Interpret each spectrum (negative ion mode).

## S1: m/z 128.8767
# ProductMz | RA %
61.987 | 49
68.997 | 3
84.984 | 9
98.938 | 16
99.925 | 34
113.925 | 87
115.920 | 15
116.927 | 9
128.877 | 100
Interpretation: Likely inorganic or metal-containing ion. The spectrum may be mixed. Observed at 11.9 min. Energy setting: 40.

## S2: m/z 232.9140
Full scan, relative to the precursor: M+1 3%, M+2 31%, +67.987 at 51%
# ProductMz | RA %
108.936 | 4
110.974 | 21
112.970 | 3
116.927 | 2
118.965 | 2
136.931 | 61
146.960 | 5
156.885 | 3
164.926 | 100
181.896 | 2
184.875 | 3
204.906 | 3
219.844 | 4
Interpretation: Likely inorganic or metal-containing ion. Observed at 12.0 min. Energy setting: 40.

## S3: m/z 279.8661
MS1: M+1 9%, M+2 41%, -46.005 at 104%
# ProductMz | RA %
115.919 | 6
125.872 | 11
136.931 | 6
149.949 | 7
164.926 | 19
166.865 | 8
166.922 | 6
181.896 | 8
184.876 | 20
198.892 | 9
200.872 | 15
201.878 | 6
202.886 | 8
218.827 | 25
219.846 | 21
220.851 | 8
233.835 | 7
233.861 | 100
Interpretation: Likely inorganic or metal-containing ion. Observed at 11.9 min. Energy setting: 40.

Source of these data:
Species: Edwardsiella tarda
Acquired on: Agilent 6470A
Preparation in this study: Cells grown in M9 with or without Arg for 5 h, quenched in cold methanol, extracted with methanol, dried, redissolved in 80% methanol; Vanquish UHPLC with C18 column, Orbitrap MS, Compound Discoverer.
Treatment: control (no arginine)
Medium: M9 minimal medium
Time: 5 h
Material: Bacterial cells
Strain: ATCC 15947
Dataset: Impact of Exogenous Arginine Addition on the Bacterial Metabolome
